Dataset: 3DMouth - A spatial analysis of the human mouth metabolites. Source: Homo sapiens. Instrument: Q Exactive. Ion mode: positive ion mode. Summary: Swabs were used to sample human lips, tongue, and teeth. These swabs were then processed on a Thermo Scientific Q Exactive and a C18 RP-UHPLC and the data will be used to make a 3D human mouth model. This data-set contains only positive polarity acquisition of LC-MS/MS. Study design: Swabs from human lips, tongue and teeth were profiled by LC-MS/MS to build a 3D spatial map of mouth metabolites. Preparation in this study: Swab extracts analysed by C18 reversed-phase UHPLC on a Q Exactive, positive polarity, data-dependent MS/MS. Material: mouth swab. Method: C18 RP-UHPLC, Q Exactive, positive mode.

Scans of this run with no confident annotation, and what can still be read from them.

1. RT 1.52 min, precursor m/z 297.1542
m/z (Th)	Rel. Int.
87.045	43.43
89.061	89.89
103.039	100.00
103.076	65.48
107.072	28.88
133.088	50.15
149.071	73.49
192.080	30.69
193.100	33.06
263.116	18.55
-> Likely formula C12H24O8 ([M+H]+, ion C12H25O8+).
Peaks:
87.045 C4H7O2+
89.061 C4H9O2+
103.039 C4H7O3+
103.076 C5H11O2+
107.072 C4H11O3+
133.088 C6H13O3+
263.116 C11H19O7+

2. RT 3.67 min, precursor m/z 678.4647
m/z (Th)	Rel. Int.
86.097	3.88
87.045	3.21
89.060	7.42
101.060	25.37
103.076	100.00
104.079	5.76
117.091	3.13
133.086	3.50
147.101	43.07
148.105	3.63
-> Ion formula probably C31H68NO14+.
Candidates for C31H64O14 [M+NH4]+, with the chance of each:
CCCCOCCOCCOCCOCCOCCOCCOCCOCCOCCOCCOCCOCCOCCOC (in silico) (13%)
none of these (87%)
Peaks:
89.060 C4H9O2+
101.060 C5H9O2+
103.076 C5H11O2+
147.101 C7H15O3+

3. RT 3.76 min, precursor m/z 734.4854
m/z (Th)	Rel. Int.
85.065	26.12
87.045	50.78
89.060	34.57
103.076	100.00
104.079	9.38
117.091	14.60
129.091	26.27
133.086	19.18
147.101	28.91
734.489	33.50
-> Ion formula probably C34H72NO15+. This spectrum alone may not be enough to confirm it.
Candidates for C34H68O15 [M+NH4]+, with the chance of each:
CCCCCCCCOCCOCCOCCOCCOCCOCCOCCOCCOCCOCCOCCOCCOCC(=O)O (39%)
none of these (61%)
Peaks:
85.065 C5H9O+
87.045 C4H7O2+
89.060 C4H9O2+
103.076 C5H11O2+
117.091 C6H13O2+
129.091 C7H13O2+
133.086 C6H13O3+
147.101 C7H15O3+
734.489 C34H72NO15+ precursor

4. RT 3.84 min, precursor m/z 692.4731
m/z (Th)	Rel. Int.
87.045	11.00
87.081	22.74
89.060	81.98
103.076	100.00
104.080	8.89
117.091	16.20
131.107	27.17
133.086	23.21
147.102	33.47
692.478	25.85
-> Likely formula C32H66O14 ([M+NH4]+, ion C32H70NO14+). Likely class: Organooxygen compounds.
Peaks:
87.045 C4H7O2+
87.081 C5H11O+
89.060 C4H9O2+
103.076 C5H11O2+
117.091 C6H13O2+
131.107 C7H15O2+
133.086 C6H13O3+
147.102 C7H15O3+
692.478 C32H70NO14+ precursor

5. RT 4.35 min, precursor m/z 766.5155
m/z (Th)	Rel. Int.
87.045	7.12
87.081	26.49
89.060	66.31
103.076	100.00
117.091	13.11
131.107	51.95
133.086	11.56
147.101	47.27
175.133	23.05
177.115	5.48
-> By mass alone: 89.060 C4H9O2+, 87.045 C4H7O2+. Often a marker: 89.060 (polyethylene glycol unit); isomers are possible.

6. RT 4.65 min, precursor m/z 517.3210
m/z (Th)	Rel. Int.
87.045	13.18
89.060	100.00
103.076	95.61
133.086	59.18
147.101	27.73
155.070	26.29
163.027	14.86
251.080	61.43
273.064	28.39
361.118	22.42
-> Likely formula C23H48O12 ([M+H]+, ion C23H49O12+). Likely class: Organooxygen compounds.
Candidates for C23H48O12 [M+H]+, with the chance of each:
COCCOCCOCCOCCOCCOCCOCCOCCOCCOCCOCCO (30%)
none of these (70%)
Peaks:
87.045 C4H7O2+
89.060 C4H9O2+
103.076 C5H11O2+
133.086 C6H13O3+
147.101 C7H15O3+
251.080 C9H15O8+

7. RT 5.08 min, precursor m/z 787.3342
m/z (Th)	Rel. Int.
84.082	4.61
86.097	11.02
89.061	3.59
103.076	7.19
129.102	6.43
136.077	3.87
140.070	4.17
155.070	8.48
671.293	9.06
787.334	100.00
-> By mass alone: 89.061 C4H9O2+, 86.097 C5H12N+, 84.082 C5H10N+. Often a marker: 89.061 (polyethylene glycol unit), 86.097 (leucine or isoleucine immonium), 84.082 (lysine or pipecolate immonium); isomers are possible.

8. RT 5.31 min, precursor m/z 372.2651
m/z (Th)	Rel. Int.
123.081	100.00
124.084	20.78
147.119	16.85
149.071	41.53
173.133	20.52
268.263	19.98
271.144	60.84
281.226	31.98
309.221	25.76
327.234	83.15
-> Ranked ion formulas (unconfirmed): C22H34N3O2+ 0.18.
